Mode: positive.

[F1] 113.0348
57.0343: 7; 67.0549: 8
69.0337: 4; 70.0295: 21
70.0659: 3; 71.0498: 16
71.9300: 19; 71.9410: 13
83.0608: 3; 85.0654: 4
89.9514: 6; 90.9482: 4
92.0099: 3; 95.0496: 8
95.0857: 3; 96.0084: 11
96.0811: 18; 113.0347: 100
Precursor loses NH3 to 96.0084, HNCO to 70.0295. Main product ions: 96.0084 C4H2NO2+, 70.0295 C3H4NO+, 57.0343 C3H5O+. Likely Uracil, O=c1cc[nH]c(=O)[nH]1 (C4H4N2O2, [M+H]+). RT 5.0 min.

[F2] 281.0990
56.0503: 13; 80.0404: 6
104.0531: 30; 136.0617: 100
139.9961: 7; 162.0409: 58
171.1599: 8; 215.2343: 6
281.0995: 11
C10H13N6O4+; most likely C10H12N6O4 as [M+H]+. No structure assigned. (p = 0.72). RT 5.2 min.
Possible structures for C10H12N6O4 [M+H]+ (probability): 3-hydroxy-2-(7H-purin-6-ylcarbamoylamino)butanoic acid, CC(O)C(NC(=O)Nc1ncnc2nc[nH]c12)C(=O)O: 43% | not listed: 57%

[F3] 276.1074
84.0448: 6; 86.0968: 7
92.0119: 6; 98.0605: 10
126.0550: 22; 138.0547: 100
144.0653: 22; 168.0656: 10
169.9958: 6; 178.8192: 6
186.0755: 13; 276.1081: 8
Precursor loses C5H8O4 to 144.0653. Fragment formulas: 144.0653 C6H10NO3+, 138.0547 C7H8NO2+, 126.0550 C6H8NO2+. [M+H-H2O]+ of C11H19NO8; probably N-Acetylmuramic Acid, CC(=O)NC1C(O)OC(CO)C(O)C1OC(C)C(=O)O or a near isomer. Class: Organooxygen compounds. (p = 0.80). RT 5.2 min.
Possible structures (probability): N-Acetylmuramic Acid, CC(=O)NC1C(O)OC(CO)C(O)C1OC(C)C(=O)O as [M+H-H2O]+: 38% | CC(O)=NC1C2OCC(O2)C(O)C1OC(C)C(=O)O as [M+H]+: 13% | not listed: 49%

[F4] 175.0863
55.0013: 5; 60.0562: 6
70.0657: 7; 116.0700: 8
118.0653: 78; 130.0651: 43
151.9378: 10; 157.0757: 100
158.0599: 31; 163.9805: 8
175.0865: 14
Precursor loses NH3 to 158.0599, H2O to 157.0757, CH3NO to 130.0651. [M+H]+ of C10H10N2O; best candidate, uncertain: 2-amino-1-(1H-indol-3-yl)ethanone, NCC(=O)c1c[nH]c2ccccc12. (p = 0.66). RT 5.7 min.
Possible structures for C10H10N2O [M+H]+ (probability): 2-amino-1-(1H-indol-3-yl)ethanone, NCC(=O)c1c[nH]c2ccccc12: 66% | not listed: 34%

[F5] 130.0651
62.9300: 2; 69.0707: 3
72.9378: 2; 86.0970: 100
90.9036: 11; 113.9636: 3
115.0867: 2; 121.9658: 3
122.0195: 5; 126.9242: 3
Ion formula probably C9H8N+. May be an in-source fragment. Some main peaks are unassigned, so the spectrum may be mixed. RT 5.9 min.

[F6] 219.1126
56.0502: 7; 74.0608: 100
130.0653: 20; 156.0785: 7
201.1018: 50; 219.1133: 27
Precursor loses H2O to 201.1018. Peaks explained: 201.1018 C12H13N2O+, 130.0653 C9H8N+, 74.0608 C3H8NO+. [M+H]+ of C12H14N2O2; best candidate, uncertain: 2-(2-hydroxyethylamino)-1-(1H-indol-3-yl)ethanone, O=C(CNCCO)c1c[nH]c2ccccc12. (p = 0.64). RT 6.3 min.
Possible structures for C12H14N2O2 [M+H]+ (probability): 2-(2-hydroxyethylamino)-1-(1H-indol-3-yl)ethanone, O=C(CNCCO)c1c[nH]c2ccccc12: 64% | not listed: 36%

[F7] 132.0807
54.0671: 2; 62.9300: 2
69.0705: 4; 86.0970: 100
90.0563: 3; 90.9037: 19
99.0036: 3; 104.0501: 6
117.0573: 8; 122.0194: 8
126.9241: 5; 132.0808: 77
Ion formula C9H10N+; adduct and structure open. Some main peaks are unassigned, so the spectrum may be mixed. RT 6.7 min.

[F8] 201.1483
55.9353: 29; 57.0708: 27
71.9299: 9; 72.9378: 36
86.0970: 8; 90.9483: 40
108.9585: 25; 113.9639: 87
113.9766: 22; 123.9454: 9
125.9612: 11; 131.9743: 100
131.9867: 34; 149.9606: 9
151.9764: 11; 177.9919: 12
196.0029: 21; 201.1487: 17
Ion formula probably C11H21O3+. The call may need more than this one scan. Some main peaks are unassigned, so the spectrum may be mixed. RT 7.4 min.

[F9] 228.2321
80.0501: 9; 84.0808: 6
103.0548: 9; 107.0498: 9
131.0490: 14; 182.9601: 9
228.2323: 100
Ion formula C14H30NO+; adduct and structure open. A better scan would help confirm this. RT 7.6 min.

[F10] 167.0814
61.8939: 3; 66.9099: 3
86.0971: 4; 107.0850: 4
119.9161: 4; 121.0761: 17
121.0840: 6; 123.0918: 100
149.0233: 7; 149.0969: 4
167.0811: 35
Precursor loses CO2 to 123.0918, CH2O2 to 121.0761. C8H11N2O2+; most likely C8H10N2O2 as [M+H]+. No structure assigned. A better scan would help confirm this. (p = 0.87). RT 8.0 min.

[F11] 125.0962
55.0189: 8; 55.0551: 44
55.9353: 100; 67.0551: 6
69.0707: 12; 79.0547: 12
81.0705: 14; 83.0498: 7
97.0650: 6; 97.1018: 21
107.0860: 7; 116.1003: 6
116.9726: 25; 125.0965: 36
Precursor loses CO to 97.1018, C2H6O to 79.0547. Assigned ions: 97.1018 C7H13+, 81.0705 C6H9+, 55.0551 C4H7+. Ion formula C8H13O+; adduct and structure open. RT 8.6 min.

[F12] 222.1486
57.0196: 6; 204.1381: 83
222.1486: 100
Precursor loses H2O to 204.1381. Ion formula C13H20NO2+; adduct and structure open. A better scan would help confirm this. (p = 0.97). RT 8.8 min.

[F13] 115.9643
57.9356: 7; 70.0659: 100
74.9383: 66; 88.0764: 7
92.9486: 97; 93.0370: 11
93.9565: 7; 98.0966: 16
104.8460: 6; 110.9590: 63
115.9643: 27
Reads as inorganic or metal-containing ion. (p = 0.80). RT 9.0 min.

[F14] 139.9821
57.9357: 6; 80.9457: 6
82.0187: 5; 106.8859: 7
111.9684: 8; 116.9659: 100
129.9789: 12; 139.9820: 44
Reads as inorganic or metal-containing ion. (p = 0.65). RT 10.0 min.

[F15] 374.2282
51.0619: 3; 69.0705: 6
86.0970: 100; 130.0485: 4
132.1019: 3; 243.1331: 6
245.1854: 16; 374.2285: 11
Assigned ions: 86.0970 C5H12N+, 69.0705 C5H9+. Tentatively CC(C)CC(NC(=O)C(CC(C)C)NC(=O)CCC(N)C(=O)O)C(=O)O or a related isomer (C17H31N3O6, [M+H]+). Class: Carboxylic acids and derivatives. (p = 0.52). RT 10.6 min.
Possible structures for C17H31N3O6 [M+H]+ (probability): CC(C)CC(NC(=O)C(CC(C)C)NC(=O)CCC(N)C(=O)O)C(=O)O: 41% | CCCCC(NC(=O)C(CC(C)C)NC(=O)CCC(N)C(=O)O)C(=O)O: 4% | not listed: 55%

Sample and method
Acquired on: Q Exactive
Material: sewage sludge
Method: iterative inclusion list acquisition
Dataset: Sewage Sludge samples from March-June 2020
